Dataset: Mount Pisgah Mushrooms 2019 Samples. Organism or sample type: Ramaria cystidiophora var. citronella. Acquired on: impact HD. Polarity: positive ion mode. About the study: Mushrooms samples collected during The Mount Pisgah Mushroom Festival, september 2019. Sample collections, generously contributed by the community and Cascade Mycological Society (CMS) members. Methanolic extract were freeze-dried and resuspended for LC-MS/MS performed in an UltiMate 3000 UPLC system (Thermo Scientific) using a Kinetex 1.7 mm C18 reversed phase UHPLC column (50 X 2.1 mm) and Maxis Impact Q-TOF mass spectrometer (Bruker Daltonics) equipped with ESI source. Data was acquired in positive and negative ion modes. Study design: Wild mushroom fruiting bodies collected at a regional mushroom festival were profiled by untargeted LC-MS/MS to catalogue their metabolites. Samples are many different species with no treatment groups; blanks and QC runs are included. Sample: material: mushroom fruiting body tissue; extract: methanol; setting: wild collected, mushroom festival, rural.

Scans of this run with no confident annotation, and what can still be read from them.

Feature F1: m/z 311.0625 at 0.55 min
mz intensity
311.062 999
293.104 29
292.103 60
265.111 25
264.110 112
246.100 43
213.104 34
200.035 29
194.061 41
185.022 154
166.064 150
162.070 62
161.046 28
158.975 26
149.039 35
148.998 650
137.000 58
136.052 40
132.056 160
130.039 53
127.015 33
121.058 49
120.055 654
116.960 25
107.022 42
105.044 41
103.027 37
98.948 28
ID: Small ions: 105.044 C6H5N2+. No formula scored well. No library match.

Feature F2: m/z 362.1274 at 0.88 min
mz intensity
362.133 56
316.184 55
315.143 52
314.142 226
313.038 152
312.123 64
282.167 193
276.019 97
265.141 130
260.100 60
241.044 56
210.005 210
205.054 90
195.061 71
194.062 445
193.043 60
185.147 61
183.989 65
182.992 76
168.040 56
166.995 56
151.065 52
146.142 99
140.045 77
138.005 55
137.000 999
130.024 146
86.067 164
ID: Small ions: 168.040 C6H6N3O3+, 140.045 C5H6N3O2+. No formula scored well. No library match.

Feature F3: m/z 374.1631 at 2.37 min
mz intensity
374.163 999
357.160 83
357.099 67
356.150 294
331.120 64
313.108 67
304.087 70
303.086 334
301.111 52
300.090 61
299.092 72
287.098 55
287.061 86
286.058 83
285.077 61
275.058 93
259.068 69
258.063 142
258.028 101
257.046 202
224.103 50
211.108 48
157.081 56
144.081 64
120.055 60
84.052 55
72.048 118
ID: Small ions: 144.081 C10H10N+, 120.055 C6H6N3+. No formula scored well. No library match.

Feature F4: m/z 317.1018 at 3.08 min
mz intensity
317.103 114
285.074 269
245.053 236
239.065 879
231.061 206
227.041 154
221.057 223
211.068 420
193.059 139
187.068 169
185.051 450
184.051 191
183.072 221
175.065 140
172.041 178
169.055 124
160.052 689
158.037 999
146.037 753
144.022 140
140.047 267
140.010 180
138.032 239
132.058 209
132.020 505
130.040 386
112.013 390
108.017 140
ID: Mass differences fit CH4O to 285.074. Small ions: 130.040 C7H4N3+. No formula scored well. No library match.

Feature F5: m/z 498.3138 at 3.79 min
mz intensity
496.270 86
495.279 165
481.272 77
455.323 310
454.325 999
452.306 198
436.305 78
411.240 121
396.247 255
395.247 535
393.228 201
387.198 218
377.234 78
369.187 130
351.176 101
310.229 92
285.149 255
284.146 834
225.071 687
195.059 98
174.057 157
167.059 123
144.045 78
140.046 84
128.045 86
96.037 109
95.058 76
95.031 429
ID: Mass differences fit CO2 to 454.325, CH2O2 to 452.306. No formula scored well. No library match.

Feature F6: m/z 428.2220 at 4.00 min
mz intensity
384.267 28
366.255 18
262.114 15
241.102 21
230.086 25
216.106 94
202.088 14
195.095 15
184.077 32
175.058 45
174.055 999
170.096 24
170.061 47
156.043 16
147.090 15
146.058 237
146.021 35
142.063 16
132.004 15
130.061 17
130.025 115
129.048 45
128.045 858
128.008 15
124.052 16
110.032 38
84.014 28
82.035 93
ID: Tentative formulas, best first: C20H34N3O5S+ 0.16. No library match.

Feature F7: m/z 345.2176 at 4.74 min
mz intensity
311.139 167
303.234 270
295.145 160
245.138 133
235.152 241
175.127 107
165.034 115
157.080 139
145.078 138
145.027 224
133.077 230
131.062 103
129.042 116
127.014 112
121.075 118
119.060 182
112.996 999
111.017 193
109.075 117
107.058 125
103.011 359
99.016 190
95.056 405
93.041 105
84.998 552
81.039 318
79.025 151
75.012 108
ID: Small ions: 119.060 C7H7N2+, 109.075 C6H9N2+. No formula scored well. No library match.

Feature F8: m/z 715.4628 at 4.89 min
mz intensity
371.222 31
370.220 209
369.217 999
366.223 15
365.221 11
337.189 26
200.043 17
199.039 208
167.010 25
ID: Tentative formulas, best first: C37H64N4NaO8+ 0.09. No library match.

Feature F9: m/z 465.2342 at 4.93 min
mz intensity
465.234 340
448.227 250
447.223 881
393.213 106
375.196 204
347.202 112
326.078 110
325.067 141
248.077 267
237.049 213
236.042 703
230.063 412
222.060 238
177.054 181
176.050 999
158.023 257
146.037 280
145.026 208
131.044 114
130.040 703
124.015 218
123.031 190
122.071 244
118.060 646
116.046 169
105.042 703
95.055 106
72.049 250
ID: Mass differences fit H2O to 447.223. Small ions: 122.071 C6H8N3+. No formula scored well. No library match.

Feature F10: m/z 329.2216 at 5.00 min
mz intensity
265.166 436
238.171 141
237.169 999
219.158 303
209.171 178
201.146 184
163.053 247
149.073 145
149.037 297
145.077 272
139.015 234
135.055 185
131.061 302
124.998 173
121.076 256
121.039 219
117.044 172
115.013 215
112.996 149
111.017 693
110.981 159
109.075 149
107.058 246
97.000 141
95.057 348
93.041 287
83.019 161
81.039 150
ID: Small ions: 121.076 C7H9N2+, 117.044 C7H5N2+. No formula scored well. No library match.

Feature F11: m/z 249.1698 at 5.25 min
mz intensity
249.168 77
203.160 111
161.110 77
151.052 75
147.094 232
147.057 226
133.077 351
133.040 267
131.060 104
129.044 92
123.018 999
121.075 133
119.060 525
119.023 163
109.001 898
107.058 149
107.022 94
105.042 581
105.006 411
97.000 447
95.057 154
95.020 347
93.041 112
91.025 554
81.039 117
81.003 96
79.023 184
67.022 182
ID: Small ions: 131.060 C8H7N2+, 119.060 C7H7N2+. No formula scored well. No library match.

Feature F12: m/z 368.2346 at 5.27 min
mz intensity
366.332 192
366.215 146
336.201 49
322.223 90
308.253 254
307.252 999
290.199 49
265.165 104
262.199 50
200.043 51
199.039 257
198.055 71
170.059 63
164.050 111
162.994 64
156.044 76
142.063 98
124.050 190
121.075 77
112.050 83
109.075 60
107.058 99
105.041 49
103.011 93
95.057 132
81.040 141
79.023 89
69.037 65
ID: Small ions: 124.050 C5H6N3O+, 121.075 C7H9N2+, 112.050 C4H6N3O+. No formula scored well. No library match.

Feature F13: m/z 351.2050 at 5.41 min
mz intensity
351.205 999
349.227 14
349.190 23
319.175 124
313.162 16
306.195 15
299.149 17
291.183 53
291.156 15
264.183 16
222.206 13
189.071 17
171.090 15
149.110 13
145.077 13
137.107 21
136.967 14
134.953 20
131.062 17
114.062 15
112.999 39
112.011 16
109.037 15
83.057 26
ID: Mass differences fit C2H4O2 to 291.183. Small ions: 137.107 C8H13N2+. No formula scored well. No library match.

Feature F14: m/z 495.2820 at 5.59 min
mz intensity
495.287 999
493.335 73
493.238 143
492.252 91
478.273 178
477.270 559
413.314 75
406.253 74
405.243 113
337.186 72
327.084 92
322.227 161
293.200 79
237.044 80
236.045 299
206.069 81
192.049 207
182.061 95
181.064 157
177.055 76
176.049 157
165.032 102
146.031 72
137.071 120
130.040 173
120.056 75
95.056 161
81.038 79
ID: Mass differences fit H2O to 477.270. Small ions: 137.071 C7H9N2O+, 130.040 C7H4N3+. No formula scored well. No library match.

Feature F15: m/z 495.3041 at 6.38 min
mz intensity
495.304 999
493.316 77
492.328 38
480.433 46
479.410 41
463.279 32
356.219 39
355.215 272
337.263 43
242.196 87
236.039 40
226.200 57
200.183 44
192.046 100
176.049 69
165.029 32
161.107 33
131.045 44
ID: Mass differences fit CH4O to 463.279. Small ions: 161.107 C10H13N2+. No formula scored well. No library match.

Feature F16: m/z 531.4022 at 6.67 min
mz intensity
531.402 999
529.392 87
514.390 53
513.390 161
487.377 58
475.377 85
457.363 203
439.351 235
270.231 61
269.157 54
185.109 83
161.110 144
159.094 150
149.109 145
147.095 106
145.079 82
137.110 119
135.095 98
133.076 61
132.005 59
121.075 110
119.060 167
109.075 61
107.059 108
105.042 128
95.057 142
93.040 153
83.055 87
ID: Mass differences fit H2O to 513.390. Small ions: 133.076 C8H9N2+, 121.075 C7H9N2+, 119.060 C7H7N2+. No formula scored well. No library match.

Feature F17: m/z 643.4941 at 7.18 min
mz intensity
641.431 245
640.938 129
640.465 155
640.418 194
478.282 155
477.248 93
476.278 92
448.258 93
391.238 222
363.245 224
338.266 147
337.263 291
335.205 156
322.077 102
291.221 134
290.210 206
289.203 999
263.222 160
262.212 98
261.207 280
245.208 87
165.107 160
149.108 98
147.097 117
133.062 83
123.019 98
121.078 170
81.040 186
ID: Small ions: 149.108 C9H13N2+, 123.019 C5H3N2O2+. No formula scored well. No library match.

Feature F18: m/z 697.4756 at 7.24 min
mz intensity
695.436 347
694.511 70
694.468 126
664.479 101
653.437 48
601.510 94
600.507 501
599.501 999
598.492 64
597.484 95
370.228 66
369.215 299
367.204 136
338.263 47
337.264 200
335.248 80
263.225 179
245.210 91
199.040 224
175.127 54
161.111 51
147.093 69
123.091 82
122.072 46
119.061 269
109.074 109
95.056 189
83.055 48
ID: Likely the lipid PA 34:1 (C37H71O8P, [M+Na]+). Confidence 0.87.
Assigned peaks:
  199.040 C12H7O3+
  369.215 C18H35NaO4P+
  599.501 C37H68NaO4+ (H3PO4 lost)

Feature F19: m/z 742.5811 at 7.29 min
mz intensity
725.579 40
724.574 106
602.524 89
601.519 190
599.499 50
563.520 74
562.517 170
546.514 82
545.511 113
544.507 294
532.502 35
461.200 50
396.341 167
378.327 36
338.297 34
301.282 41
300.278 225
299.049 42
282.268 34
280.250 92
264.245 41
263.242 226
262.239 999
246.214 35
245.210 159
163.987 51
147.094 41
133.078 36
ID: A weak lead: HexCer 36:2;O3, C42H79NO9, [M+H]+. Confidence 0.50.
Assigned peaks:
  245.210 C14H29O3+
  262.239 C14H32NO3+
  562.517 C36H68NO3+
  601.519 C39H69O4+
  724.574 C42H78NO8+ (H2O lost)
